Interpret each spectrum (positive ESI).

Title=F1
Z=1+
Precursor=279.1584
57.071(0.151) <C4H9+>
137.008(0.027)
149.023(1.000) <C8H5O3+>
150.027(0.047)
153.003(0.132)
155.019(0.075)
171.014(0.398)
172.013(0.021)
207.086(0.096)
209.102(0.054)
225.097(0.212)
226.098(0.021)
Call: Likely formula C16H22O4 ([M+H]+, ion C16H23O4+). Class: Benzene and substituted derivatives. Confidence 0.99. RT = 12.7 min.
Structure candidates for C16H22O4 [M+H]+, most likely first: Dibutyl phthalate, CCCCOC(=O)c1ccccc1C(=O)OCCCC, p=30% | Diisobutyl phthalate, CC(C)COC(=O)c1ccccc1C(=O)OCC(C)C, p=11% | other, p=59%

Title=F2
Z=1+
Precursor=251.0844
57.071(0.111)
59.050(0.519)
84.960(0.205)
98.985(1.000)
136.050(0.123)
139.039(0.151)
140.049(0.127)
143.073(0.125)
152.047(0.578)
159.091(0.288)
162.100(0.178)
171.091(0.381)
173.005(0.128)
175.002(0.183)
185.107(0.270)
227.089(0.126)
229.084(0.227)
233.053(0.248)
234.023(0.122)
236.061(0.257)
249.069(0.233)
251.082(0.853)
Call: The ion is C12H15N2O2S+. A better scan would help confirm this. RT = 12.7 min

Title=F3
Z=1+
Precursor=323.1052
69.071(0.068) <C5H9+>
84.081(0.934) <C5H10N+>
85.084(0.024)
85.089(0.046)
86.097(0.328) <C5H12N+>
136.051(0.048)
159.044(0.043) <C10H7O2+>
163.039(0.023)
175.039(0.025)
185.034(0.025)
220.990(1.000)
221.993(0.049)
223.005(0.055) <C10H7O4S+>
242.118(0.038)
250.016(0.112) <C11H8NO4S+ loss of C4H11N>
251.033(0.028)
295.023(0.040)
306.079(0.174)
323.105(0.170) <C15H19N2O4S+ precursor>
Call: Likely formula C15H18N2O4S ([M+H]+, ion C15H19N2O4S+). Confidence 0.71. RT = 12.7 min

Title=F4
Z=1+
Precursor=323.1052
69.071(0.058) <C5H9+>
84.081(0.864) <C5H10N+>
85.084(0.026)
85.089(0.046)
86.097(0.315) <C5H12N+>
99.044(0.030)
136.050(0.047)
159.044(0.054) <C10H7O2+>
163.039(0.020)
185.035(0.036)
220.990(1.000)
221.993(0.048)
223.006(0.047) <C10H7O4S+>
223.039(0.020)
242.117(0.032)
250.016(0.114) <C11H8NO4S+ loss of C4H11N>
251.036(0.036)
295.023(0.050)
306.079(0.156)
323.106(0.176) <C15H19N2O4S+ precursor>
Call: Likely formula C15H18N2O4S ([M+H]+, ion C15H19N2O4S+). Confidence 0.71. RT = 12.7 min

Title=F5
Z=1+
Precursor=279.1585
57.071(0.150) <C4H9+>
137.008(0.032)
149.023(1.000) <C8H5O3+>
150.026(0.047)
153.003(0.160)
155.019(0.088)
171.014(0.552)
172.014(0.029)
207.086(0.129)
209.102(0.070)
225.097(0.301)
226.098(0.029)
Call: Likely formula C16H22O4 ([M+H]+, ion C16H23O4+). Class: Benzene and substituted derivatives. Confidence 0.99. RT = 12.7 min.
Structure candidates for C16H22O4 [M+H]+, most likely first: Dibutyl phthalate, CCCCOC(=O)c1ccccc1C(=O)OCCCC, p=30% | Diisobutyl phthalate, CC(C)COC(=O)c1ccccc1C(=O)OCC(C)C, p=11% | other, p=59%

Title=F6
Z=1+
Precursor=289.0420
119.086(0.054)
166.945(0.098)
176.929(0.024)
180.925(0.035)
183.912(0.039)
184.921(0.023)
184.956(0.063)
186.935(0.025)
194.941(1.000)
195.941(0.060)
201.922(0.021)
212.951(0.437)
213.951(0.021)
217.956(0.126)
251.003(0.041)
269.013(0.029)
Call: Reads as inorganic or metal-containing ion. Confidence 0.80. RT = 12.7 min

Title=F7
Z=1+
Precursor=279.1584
57.071(0.158) <C4H9+>
137.008(0.025)
149.023(1.000) <C8H5O3+>
150.026(0.043)
153.003(0.109)
155.019(0.048)
171.014(0.315)
207.086(0.070)
209.103(0.034)
225.097(0.157)
Call: Likely formula C16H22O4 ([M+H]+, ion C16H23O4+). Class: Benzene and substituted derivatives. Confidence 0.99. RT = 12.7 min.
Structure candidates for C16H22O4 [M+H]+, most likely first: Dibutyl phthalate, CCCCOC(=O)c1ccccc1C(=O)OCCCC, p=30% | Diisobutyl phthalate, CC(C)COC(=O)c1ccccc1C(=O)OCC(C)C, p=11% | other, p=59%

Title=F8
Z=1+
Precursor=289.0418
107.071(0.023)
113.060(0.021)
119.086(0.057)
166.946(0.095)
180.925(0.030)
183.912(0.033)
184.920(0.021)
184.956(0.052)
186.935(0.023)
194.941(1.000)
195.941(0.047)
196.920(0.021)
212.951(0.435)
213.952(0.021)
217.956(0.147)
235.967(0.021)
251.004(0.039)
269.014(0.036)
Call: Reads as inorganic or metal-containing ion. Confidence 0.80. RT = 12.7 min

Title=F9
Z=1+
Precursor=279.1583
57.071(0.157) <C4H9+>
137.008(0.026)
149.023(1.000) <C8H5O3+>
150.027(0.051)
153.003(0.114)
155.019(0.062)
171.014(0.386)
172.014(0.023)
207.086(0.094)
209.102(0.055)
225.097(0.209)
Call: Likely formula C16H22O4 ([M+H]+, ion C16H23O4+). Class: Benzene and substituted derivatives. Confidence 0.99. RT = 12.7 min.
Structure candidates for C16H22O4 [M+H]+, most likely first: Dibutyl phthalate, CCCCOC(=O)c1ccccc1C(=O)OCCCC, p=30% | Diisobutyl phthalate, CC(C)COC(=O)c1ccccc1C(=O)OCC(C)C, p=11% | other, p=59%

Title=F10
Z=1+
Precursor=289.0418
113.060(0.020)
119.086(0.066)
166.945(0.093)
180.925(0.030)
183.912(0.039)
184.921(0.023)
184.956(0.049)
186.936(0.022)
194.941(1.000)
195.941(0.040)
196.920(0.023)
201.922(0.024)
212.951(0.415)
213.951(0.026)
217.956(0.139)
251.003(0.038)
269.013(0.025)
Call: Reads as inorganic or metal-containing ion. Confidence 0.80. RT = 12.7 min

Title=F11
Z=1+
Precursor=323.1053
69.070(0.079) <C5H9+>
84.081(0.952) <C5H10N+>
85.089(0.049)
86.097(0.355) <C5H12N+>
98.984(0.022)
99.044(0.034)
107.049(0.023)
136.050(0.049)
159.044(0.040)
163.038(0.032)
175.039(0.025)
185.035(0.037)
220.990(1.000)
221.993(0.054)
223.005(0.055) <C10H7O4S+>
223.039(0.023)
242.117(0.032)
250.016(0.121)
251.035(0.067)
295.023(0.081)
306.079(0.145)
323.106(0.176) <C15H19N2O4S+ precursor>
Call: Likely formula C15H18N2O4S ([M+H]+, ion C15H19N2O4S+). Confidence 0.71. RT = 12.8 min

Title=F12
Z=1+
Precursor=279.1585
57.071(0.156) <C4H9+>
137.008(0.030)
149.023(1.000) <C8H5O3+>
150.026(0.051)
153.003(0.155)
155.019(0.063)
171.014(0.394)
172.013(0.022)
207.086(0.085)
209.102(0.054)
225.097(0.210)
Call: Likely formula C16H22O4 ([M+H]+, ion C16H23O4+). Class: Benzene and substituted derivatives. Confidence 0.99. RT = 12.8 min.
Structure candidates for C16H22O4 [M+H]+, most likely first: Dibutyl phthalate, CCCCOC(=O)c1ccccc1C(=O)OCCCC, p=30% | Diisobutyl phthalate, CC(C)COC(=O)c1ccccc1C(=O)OCC(C)C, p=11% | other, p=59%

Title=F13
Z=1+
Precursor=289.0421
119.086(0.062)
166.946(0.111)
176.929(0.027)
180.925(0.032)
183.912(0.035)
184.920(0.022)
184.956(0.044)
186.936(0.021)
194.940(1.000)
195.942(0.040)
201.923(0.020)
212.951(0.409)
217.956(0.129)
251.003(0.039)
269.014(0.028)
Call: Reads as inorganic or metal-containing ion. Confidence 0.80. RT = 12.8 min

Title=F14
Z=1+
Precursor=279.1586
57.071(0.154) <C4H9+>
149.023(1.000) <C8H5O3+>
150.027(0.048)
153.003(0.110)
155.019(0.069)
171.014(0.454)
172.013(0.027)
207.086(0.112)
209.102(0.063)
225.097(0.275)
226.098(0.025)
Call: Likely formula C16H22O4 ([M+H]+, ion C16H23O4+). Class: Benzene and substituted derivatives. Confidence 0.99. RT = 12.8 min.
Structure candidates for C16H22O4 [M+H]+, most likely first: Dibutyl phthalate, CCCCOC(=O)c1ccccc1C(=O)OCCCC, p=30% | Diisobutyl phthalate, CC(C)COC(=O)c1ccccc1C(=O)OCC(C)C, p=11% | other, p=59%

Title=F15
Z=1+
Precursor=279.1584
57.071(0.163) <C4H9+>
149.023(1.000) <C8H5O3+>
150.027(0.050)
153.003(0.099)
155.019(0.061)
171.014(0.385)
172.013(0.023)
207.086(0.098)
209.102(0.046)
225.097(0.247)
226.098(0.021)
Call: Likely formula C16H22O4 ([M+H]+, ion C16H23O4+). Class: Benzene and substituted derivatives. Confidence 0.99. RT = 12.8 min.
Structure candidates for C16H22O4 [M+H]+, most likely first: Dibutyl phthalate, CCCCOC(=O)c1ccccc1C(=O)OCCCC, p=30% | Diisobutyl phthalate, CC(C)COC(=O)c1ccccc1C(=O)OCC(C)C, p=11% | other, p=59%

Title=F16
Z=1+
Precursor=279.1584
57.071(0.159) <C4H9+>
149.023(1.000) <C8H5O3+>
150.026(0.050)
153.003(0.060)
155.019(0.031)
171.014(0.172)
207.086(0.042)
209.102(0.026)
225.097(0.095)
Call: Likely formula C16H22O4 ([M+H]+, ion C16H23O4+). Class: Benzene and substituted derivatives. Confidence 0.99. RT = 12.8 min.
Structure candidates for C16H22O4 [M+H]+, most likely first: Dibutyl phthalate, CCCCOC(=O)c1ccccc1C(=O)OCCCC, p=30% | Diisobutyl phthalate, CC(C)COC(=O)c1ccccc1C(=O)OCC(C)C, p=11% | other, p=59%

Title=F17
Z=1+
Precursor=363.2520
57.071(0.582) <C4H9+>
86.097(0.022)
149.023(1.000) <C8H5O3+>
150.026(0.039)
234.022(0.173)
251.047(0.023)
Call: Tentatively Diheptyl phthalate, CCCCCCCOC(=O)c1ccccc1C(=O)OCCCCCCC or a related isomer (C22H34O4, [M+H]+). Class: Benzene and substituted derivatives. Confidence 0.64. RT = 12.8 min.
Structure candidates for C22H34O4 [M+H]+, most likely first: Diisoheptyl phthalate, CC(C)CCCCOC(=O)c1ccccc1C(=O)OCCCCC(C)C, p=30% | Diheptyl phthalate, CCCCCCCOC(=O)c1ccccc1C(=O)OCCCCCCC, p=13% | bis(4,4-dimethylpentyl) benzene-1,2-dicarboxylate, CC(C)(C)CCCOC(=O)c1ccccc1C(=O)OCCCC(C)(C)C, p=8% | bis(2-ethylpentyl) benzene-1,2-dicarboxylate, CCCC(CC)COC(=O)c1ccccc1C(=O)OCC(CC)CCC, p=5% | bis(4-methylhexyl) benzene-1,2-dicarboxylate, CCC(C)CCCOC(=O)c1ccccc1C(=O)OCCCC(C)CC, p=5% | other, p=39%

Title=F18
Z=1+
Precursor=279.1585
57.071(0.155) <C4H9+>
137.008(0.022)
149.023(1.000) <C8H5O3+>
150.027(0.055)
153.003(0.123)
155.019(0.051)
171.014(0.308)
207.086(0.061)
209.102(0.033)
225.097(0.140)
Call: Likely formula C16H22O4 ([M+H]+, ion C16H23O4+). Class: Benzene and substituted derivatives. Confidence 0.99. RT = 12.8 min.
Structure candidates for C16H22O4 [M+H]+, most likely first: Dibutyl phthalate, CCCCOC(=O)c1ccccc1C(=O)OCCCC, p=30% | Diisobutyl phthalate, CC(C)COC(=O)c1ccccc1C(=O)OCC(C)C, p=11% | other, p=59%

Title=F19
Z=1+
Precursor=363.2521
57.071(0.536) <C4H9+>
149.023(1.000) <C8H5O3+>
150.026(0.036)
234.022(0.152)
Call: Tentatively Diheptyl phthalate, CCCCCCCOC(=O)c1ccccc1C(=O)OCCCCCCC or a related isomer (C22H34O4, [M+H]+). Class: Benzene and substituted derivatives. Confidence 0.64. RT = 12.8 min.
Structure candidates for C22H34O4 [M+H]+, most likely first: Diisoheptyl phthalate, CC(C)CCCCOC(=O)c1ccccc1C(=O)OCCCCC(C)C, p=30% | Diheptyl phthalate, CCCCCCCOC(=O)c1ccccc1C(=O)OCCCCCCC, p=13% | bis(4,4-dimethylpentyl) benzene-1,2-dicarboxylate, CC(C)(C)CCCOC(=O)c1ccccc1C(=O)OCCCC(C)(C)C, p=8% | bis(2-ethylpentyl) benzene-1,2-dicarboxylate, CCCC(CC)COC(=O)c1ccccc1C(=O)OCC(CC)CCC, p=5% | bis(4-methylhexyl) benzene-1,2-dicarboxylate, CCC(C)CCCOC(=O)c1ccccc1C(=O)OCCCC(C)CC, p=5% | other, p=39%

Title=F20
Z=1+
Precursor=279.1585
57.071(0.136) <C4H9+>
149.023(1.000) <C8H5O3+>
150.027(0.046)
153.003(0.118)
155.019(0.066)
171.014(0.387)
172.014(0.021)
207.086(0.090)
209.102(0.048)
225.097(0.205)
226.098(0.020)
Call: Likely formula C16H22O4 ([M+H]+, ion C16H23O4+). Class: Benzene and substituted derivatives. Confidence 0.99. RT = 12.9 min.
Structure candidates for C16H22O4 [M+H]+, most likely first: Dibutyl phthalate, CCCCOC(=O)c1ccccc1C(=O)OCCCC, p=30% | Diisobutyl phthalate, CC(C)COC(=O)c1ccccc1C(=O)OCC(C)C, p=11% | other, p=59%

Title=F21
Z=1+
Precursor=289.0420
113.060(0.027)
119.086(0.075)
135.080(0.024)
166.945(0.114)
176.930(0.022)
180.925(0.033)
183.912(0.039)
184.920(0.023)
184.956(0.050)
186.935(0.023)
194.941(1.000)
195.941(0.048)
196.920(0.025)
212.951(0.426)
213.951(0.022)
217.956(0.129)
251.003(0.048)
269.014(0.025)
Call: Reads as inorganic or metal-containing ion. Confidence 0.80. RT = 12.9 min

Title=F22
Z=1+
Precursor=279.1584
57.071(0.163) <C4H9+>
137.008(0.034)
149.023(1.000) <C8H5O3+>
150.027(0.048)
153.003(0.167)
155.019(0.068)
171.014(0.391)
172.013(0.023)
207.086(0.100)
209.102(0.051)
225.097(0.228)
226.098(0.020)
Call: Likely formula C16H22O4 ([M+H]+, ion C16H23O4+). Class: Benzene and substituted derivatives. Confidence 0.99. RT = 12.9 min.
Structure candidates for C16H22O4 [M+H]+, most likely first: Dibutyl phthalate, CCCCOC(=O)c1ccccc1C(=O)OCCCC, p=30% | Diisobutyl phthalate, CC(C)COC(=O)c1ccccc1C(=O)OCC(C)C, p=11% | other, p=59%

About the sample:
Source given for the study: environmental samples
Study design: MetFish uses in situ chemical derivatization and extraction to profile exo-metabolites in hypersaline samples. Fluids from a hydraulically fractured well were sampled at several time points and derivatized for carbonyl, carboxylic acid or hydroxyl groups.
Method: carboxylic derivatization
Dataset: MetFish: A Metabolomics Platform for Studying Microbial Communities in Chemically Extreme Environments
